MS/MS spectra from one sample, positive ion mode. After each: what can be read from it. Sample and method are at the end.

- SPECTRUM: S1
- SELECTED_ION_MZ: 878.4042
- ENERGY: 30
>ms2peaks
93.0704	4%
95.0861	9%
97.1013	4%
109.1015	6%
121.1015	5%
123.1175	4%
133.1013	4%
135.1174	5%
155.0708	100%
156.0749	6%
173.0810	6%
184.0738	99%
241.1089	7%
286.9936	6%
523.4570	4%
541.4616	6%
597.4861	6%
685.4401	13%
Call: By mass alone: 155.0708 C8H11O3+, 135.1174 C10H15+, 121.1015 C9H13+, 109.1015 C8H13+, 95.0861 C7H11+. Formula: undetermined. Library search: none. It comes off at 395 s.

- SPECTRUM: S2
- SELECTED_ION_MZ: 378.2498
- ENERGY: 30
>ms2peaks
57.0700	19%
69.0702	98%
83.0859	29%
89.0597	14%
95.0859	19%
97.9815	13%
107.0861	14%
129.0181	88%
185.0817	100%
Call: [M+NH4]+ of C18H32O7; best candidate, uncertain: Tributyl citrate, CCCCOC(=O)CC(O)(CC(=O)OCCCC)C(=O)OCCCC. Estimated probability 0.52. It comes off at 403 s.
Fragment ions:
185.0817: C9H13O4+
129.0181: C5H5O4+
107.0861: C8H11+
95.0859: C7H11+
89.0597: C4H9O2+
83.0859: C6H11+
69.0702: C5H9+
57.0700: C4H9+
Ranked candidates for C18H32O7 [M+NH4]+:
52% Tributyl citrate, CCCCOC(=O)CC(O)(CC(=O)OCCCC)C(=O)OCCCC
12% tris(2-methylpropyl) 2-hydroxypropane-1,2,3-tricarboxylate, CC(C)COC(=O)CC(O)(CC(=O)OCC(C)C)C(=O)OCC(C)C
11% dibutyl 2-(1-butylperoxyethenyl)-2-hydroxybutanedioate, C=C(OOCCCC)C(O)(CC(=O)OCCCC)C(=O)OCCCC
4% CCCCCCCCOC(=O)CC(O)(CC(=O)OCCCC)C(=O)O
3% tributyl 1-hydroxypropane-1,2,3-tricarboxylate, CCCCOC(=O)CC(C(=O)OCCCC)C(O)C(=O)OCCCC
18% not listed

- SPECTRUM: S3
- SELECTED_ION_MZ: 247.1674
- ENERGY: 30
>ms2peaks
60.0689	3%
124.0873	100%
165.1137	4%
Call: Tentative composition C12H19N6+. Estimated probability 0.59. It comes off at 382 s.
Fragment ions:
124.0873: C6H10N3+

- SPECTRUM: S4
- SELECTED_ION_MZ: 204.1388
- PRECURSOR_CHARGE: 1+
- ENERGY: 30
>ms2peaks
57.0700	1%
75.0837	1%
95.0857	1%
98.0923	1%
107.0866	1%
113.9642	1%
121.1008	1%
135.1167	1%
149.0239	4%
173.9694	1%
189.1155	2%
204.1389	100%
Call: Tentative composition C13H18NO+. It comes off at 391 s.

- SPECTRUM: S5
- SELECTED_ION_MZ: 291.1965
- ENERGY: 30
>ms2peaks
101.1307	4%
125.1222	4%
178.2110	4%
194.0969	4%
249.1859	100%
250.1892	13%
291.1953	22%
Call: The ion is C18H27O3+. This scan alone may not settle the call. Estimated probability 0.96. It comes off at 382 s.
Fragment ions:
291.1953: C18H27O3+ precursor
249.1859: C16H25O2+

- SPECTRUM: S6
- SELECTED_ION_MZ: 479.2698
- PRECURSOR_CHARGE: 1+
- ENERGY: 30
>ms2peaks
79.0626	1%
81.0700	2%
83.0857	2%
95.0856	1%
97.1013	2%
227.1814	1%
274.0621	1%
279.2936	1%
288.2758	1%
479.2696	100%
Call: Tentative composition C28H41NaO3P+. This ion alone may not settle the call. Estimated probability 0.69. It comes off at 400 s.
Fragment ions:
479.2696: C28H41NaO3P+ precursor
97.1013: C7H13+
95.0856: C7H11+
83.0857: C6H11+
81.0700: C6H9+

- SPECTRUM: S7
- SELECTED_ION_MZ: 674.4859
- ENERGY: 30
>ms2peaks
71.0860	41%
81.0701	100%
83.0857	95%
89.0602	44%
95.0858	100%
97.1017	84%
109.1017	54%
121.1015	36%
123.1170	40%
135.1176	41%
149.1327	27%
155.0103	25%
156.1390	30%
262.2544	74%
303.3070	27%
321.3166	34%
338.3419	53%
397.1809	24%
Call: Likely the lipid PA 34:2 (C37H69O8P, [M+H]+). The selected precursor is its M+1 isotope peak. Estimated probability 0.87. It comes off at 380 s.

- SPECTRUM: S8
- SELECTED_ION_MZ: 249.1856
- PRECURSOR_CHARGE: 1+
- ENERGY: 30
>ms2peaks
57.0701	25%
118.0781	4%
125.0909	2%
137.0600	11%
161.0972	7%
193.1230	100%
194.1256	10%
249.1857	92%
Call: Likely 3',5'-Bis(tert-butyl)-4'-hydroxyacetophenone, CC(=O)c1cc(C(C)(C)C)c(O)c(C(C)(C)C)c1 (C16H24O2, [M+H]+). Estimated probability 0.75. It comes off at 392 s.
Fragment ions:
249.1857: C16H25O2+ precursor
193.1230: C12H17O2+ from *c1cc(C(C)=O)cc(C(C)(C)C)c1O
161.0972: C11H13O+
137.0600: C8H9O2+
57.0701: C4H9+ from *C(C)(C)C
Ranked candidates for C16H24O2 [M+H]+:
75% 3',5'-Bis(tert-butyl)-4'-hydroxyacetophenone, CC(=O)c1cc(C(C)(C)C)c(O)c(C(C)(C)C)c1
3% 1-(3,5-ditert-butyl-2-hydroxyphenyl)ethanone, CC(=O)c1cc(C(C)(C)C)cc(C(C)(C)C)c1O
3% 7-tert-butyl-2,2,8-trimethyl-3,4-dihydrochromen-6-ol, Cc1c2c(cc(O)c1C(C)(C)C)CCC(C)(C)O2
19% not listed

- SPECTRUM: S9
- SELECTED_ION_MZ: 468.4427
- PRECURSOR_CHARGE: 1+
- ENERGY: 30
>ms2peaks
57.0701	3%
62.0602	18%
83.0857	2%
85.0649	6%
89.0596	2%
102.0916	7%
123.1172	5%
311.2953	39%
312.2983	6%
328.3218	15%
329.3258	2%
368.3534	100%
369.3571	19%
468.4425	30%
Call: [M+H]+ of C29H57NO3; probably CCCCCCCCCCCCCCCCCC(=O)OCCN1C(C)(C)CC(O)CC1(C)C or a near isomer. Estimated probability 0.71. It comes off at 391 s.
Fragment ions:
468.4425: C29H58NO3+ precursor
368.3534: C23H46NO2+
328.3218: C20H42NO2+
311.2953: C20H39O2+
123.1172: C9H15+
102.0916: C5H12NO+
85.0649: C5H9O+
62.0602: C2H8NO+
Ranked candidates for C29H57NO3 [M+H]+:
71% CCCCCCCCCCCCCCCCCC(=O)OCCN1C(C)(C)CC(O)CC1(C)C
29% not listed

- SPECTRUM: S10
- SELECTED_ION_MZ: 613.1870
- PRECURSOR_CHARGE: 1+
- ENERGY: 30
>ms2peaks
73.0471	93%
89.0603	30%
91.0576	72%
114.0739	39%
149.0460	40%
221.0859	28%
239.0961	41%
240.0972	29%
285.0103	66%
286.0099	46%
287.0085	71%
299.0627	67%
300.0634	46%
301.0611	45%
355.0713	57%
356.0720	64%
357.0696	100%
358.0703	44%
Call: By mass alone: 149.0460 C6H5N4O+, 89.0603 C4H9O2+. Commonly read as 89.0603 (polyethylene glycol unit), though other structures fit. Formula: undetermined. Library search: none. It comes off at 395 s.

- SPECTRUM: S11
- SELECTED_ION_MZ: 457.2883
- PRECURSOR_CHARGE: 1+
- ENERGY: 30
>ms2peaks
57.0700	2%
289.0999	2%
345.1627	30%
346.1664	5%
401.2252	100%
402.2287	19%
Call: Tentative composition C28H42O3P+. Estimated probability 0.71. It comes off at 399 s.
Fragment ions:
401.2252: C24H34O3P+
345.1627: C20H26O3P+
Ranked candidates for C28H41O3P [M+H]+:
27% CC(C)(C)c1cc(C(C)(C)C)c2op(O)oc3c(C(C)(C)C)cc(C(C)(C)C)cc3c2c1
73% not listed

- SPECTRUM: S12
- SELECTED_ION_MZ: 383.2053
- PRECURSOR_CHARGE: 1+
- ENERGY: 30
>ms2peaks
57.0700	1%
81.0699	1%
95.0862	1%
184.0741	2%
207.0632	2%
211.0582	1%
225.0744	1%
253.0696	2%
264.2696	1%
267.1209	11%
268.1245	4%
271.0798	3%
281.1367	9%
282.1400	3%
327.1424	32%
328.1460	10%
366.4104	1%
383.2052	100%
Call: Likely Tributyl citrate, CCCCOC(=O)CC(O)(CC(=O)OCCCC)C(=O)OCCCC (C18H32O7, [M+Na]+). Estimated probability 0.86. It comes off at 403 s.
Fragment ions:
383.2052: C18H32NaO7+ precursor
327.1424: C14H24NaO7+
281.1367: C13H22NaO5+
271.0798: C10H16NaO7+
267.1209: C12H20NaO5+
253.0696: C10H14NaO6+
207.0632: C9H12NaO4+
Ranked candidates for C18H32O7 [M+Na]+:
86% Tributyl citrate, CCCCOC(=O)CC(O)(CC(=O)OCCCC)C(=O)OCCCC
6% tris(2-methylpropyl) 2-hydroxypropane-1,2,3-tricarboxylate, CC(C)COC(=O)CC(O)(CC(=O)OCC(C)C)C(=O)OCC(C)C
8% not listed

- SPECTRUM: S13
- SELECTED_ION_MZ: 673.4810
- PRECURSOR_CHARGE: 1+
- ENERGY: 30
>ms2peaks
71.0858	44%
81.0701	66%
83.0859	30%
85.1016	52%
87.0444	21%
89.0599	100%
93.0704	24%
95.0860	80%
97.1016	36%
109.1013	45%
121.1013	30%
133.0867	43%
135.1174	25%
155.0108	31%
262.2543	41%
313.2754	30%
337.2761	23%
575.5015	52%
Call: Likely formula C37H69O8P ([M+H]+, ion C37H70O8P+). Likely class: Glycerophospholipids. This scan alone may not settle the call. Estimated probability 0.92. It comes off at 405 s.
Fragment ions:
313.2754: C19H37O3+
155.0108: C3H8O5P+
135.1174: C10H15+
121.1013: C9H13+
109.1013: C8H13+
97.1016: C7H13+
95.0860: C7H11+
93.0704: C7H9+
87.0444: C4H7O2+
85.1016: C6H13+
83.0859: C6H11+
81.0701: C6H9+
71.0858: C5H11+

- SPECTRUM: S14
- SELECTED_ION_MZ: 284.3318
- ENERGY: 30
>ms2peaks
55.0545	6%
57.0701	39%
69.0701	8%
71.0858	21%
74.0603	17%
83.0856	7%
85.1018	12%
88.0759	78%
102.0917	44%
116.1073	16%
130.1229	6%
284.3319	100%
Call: Tentative composition C19H42N+. The spectrum may be mixed. It comes off at 390 s.

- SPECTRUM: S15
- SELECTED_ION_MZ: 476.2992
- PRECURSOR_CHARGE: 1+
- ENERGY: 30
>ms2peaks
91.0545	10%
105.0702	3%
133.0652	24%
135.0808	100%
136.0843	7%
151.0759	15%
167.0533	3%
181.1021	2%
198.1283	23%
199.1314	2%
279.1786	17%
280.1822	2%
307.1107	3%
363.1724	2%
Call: By mass alone: 151.0759 C9H11O2+, 135.0808 C9H11O+, 91.0545 C7H7+. Formula: undetermined. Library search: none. It comes off at 384 s.

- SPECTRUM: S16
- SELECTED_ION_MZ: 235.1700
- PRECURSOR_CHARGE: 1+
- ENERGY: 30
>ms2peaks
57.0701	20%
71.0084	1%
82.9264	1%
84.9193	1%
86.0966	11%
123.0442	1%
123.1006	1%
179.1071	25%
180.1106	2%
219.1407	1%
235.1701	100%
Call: Precursor loses C4H8 to 179.1071. By mass alone: 86.0966 C5H12N+, 57.0701 C4H9+. Commonly read as 86.0966 (leucine or isoleucine immonium), though other structures fit. Formula: undetermined. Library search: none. It comes off at 390 s.

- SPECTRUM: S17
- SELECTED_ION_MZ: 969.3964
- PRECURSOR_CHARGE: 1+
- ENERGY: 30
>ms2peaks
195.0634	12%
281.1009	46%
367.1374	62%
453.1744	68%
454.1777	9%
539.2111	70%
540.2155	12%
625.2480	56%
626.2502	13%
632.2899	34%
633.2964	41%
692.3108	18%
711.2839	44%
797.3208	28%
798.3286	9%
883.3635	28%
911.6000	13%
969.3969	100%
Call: Likely formula C44H66O22 ([M+Na]+, ion C44H66NaO22+). Estimated probability 0.81. It comes off at 401 s.
Fragment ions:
969.3969: C44H66NaO22+ precursor
883.3635: C42H59O20+
798.3286: C36H55NaO18+•
797.3208: C36H54NaO18+
711.2839: C32H48NaO16+
625.2480: C28H42NaO14+
539.2111: C24H36NaO12+
453.1744: C20H30NaO10+
367.1374: C16H24NaO8+
281.1009: C12H18NaO6+
195.0634: C8H12NaO4+
Ranked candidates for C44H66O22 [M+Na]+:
18% CC1CC(=O)OC(C)CC(=O)OC(C)CC(=O)OC(C)CC(=O)OC(C)CC(=O)OC(C)CC(=O)OC(C)CC(=O)OC(C)CC(=O)OC(C)CC(=O)OC(C)CC(=O)OC(C)CC(=O)O1 (in silico)
82% not listed

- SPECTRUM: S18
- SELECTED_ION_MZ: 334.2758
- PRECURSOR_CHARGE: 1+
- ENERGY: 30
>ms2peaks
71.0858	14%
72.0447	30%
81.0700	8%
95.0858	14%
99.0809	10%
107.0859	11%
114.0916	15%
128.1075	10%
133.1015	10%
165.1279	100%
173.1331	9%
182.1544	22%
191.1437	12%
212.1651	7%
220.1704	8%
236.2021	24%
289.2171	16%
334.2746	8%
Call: Tentative composition C21H36NO2+. Estimated probability 0.63. It comes off at 383 s.
Fragment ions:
334.2746: C21H36NO2+ precursor
289.2171: C19H29O2+
236.2021: C15H26NO+
220.1704: C14H22NO+
212.1651: C12H22NO2+
191.1437: C13H19O+
182.1544: C11H20NO+
173.1331: C13H17+
165.1279: C11H17O+
133.1015: C10H13+
128.1075: C7H14NO+
114.0916: C6H12NO+
107.0859: C8H11+
99.0809: C6H11O+
95.0858: C7H11+
81.0700: C6H9+
72.0447: C3H6NO+
71.0858: C5H11+

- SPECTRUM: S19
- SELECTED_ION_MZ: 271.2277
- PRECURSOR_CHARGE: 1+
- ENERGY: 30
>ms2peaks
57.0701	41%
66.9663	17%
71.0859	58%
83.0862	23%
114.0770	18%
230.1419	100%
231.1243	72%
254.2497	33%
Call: By mass alone: 83.0862 C6H11+, 71.0859 C5H11+, 57.0701 C4H9+. Formula: undetermined. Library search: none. It comes off at 388 s.

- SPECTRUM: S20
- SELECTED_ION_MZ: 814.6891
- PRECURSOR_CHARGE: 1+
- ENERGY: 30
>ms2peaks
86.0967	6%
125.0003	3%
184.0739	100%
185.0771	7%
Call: [M+H]+ of SM 42:2;O2, C47H93N2O6P. The selected precursor is its M+1 isotope peak. Estimated probability 0.93. It comes off at 388 s.

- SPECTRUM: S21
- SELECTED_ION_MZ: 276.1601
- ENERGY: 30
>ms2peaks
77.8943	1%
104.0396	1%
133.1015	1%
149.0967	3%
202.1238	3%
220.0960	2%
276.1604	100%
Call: The ion is C16H22NO3+. This scan alone may not settle the call. Estimated probability 0.97. It comes off at 380 s.
Fragment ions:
276.1604: C16H22NO3+ precursor
202.1238: C13H16NO+
149.0967: C10H13O+
133.1015: C10H13+

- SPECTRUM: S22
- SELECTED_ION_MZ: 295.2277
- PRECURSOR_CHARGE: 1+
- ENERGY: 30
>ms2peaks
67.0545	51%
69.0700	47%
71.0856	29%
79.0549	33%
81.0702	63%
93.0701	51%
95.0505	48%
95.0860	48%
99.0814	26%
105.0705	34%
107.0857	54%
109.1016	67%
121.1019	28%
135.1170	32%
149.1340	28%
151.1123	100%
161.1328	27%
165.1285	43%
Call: Likely formula C18H30O3 ([M+H]+, ion C18H31O3+). Estimated probability 0.92. It comes off at 396 s.
Fragment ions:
165.1285: C11H17O+
161.1328: C12H17+
151.1123: C10H15O+
135.1170: C10H15+
121.1019: C9H13+
109.1016: C8H13+
107.0857: C8H11+
105.0705: C8H9+
99.0814: C6H11O+
95.0860: C7H11+
93.0701: C7H9+
81.0702: C6H9+
79.0549: C6H7+
71.0856: C5H11+
69.0700: C5H9+
67.0545: C5H7+

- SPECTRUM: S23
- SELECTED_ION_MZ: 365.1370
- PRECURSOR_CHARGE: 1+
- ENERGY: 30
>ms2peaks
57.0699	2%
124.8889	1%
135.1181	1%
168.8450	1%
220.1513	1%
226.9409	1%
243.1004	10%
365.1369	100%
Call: Tentative composition C20H22NaO5+. Estimated probability 0.54. It comes off at 399 s.
Fragment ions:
365.1369: C20H22NaO5+ precursor
243.1004: C13H16NaO3+
135.1181: C10H15+
57.0699: C4H9+

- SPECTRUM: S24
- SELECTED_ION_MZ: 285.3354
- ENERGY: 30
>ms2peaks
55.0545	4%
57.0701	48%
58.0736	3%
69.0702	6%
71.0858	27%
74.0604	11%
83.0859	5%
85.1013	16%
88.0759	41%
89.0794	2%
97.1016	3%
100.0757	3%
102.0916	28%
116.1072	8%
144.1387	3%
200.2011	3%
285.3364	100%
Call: The ion is C19H42N+. The selected precursor is its M+1 isotope peak. Estimated probability 0.98. The spectrum may be mixed. It comes off at 385 s.

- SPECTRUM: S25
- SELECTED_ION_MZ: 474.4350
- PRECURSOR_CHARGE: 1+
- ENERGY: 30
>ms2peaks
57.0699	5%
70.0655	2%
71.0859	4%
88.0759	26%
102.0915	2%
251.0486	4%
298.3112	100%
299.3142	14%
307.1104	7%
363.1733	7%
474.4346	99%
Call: By mass alone: 88.0759 C4H10NO+. Tentative formulas, best first: C28H60NO2S+ 0.09. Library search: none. It comes off at 393 s.

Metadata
Mass spectrometer: Thermo Orbitrap Exploris 120
Strain: isolate BR2
Material: sterilized milk culture
Group: thermophile
Method: positive ion mode
Treatment: thermophilic isolate inoculated, 55 C for 48 hours
Sample: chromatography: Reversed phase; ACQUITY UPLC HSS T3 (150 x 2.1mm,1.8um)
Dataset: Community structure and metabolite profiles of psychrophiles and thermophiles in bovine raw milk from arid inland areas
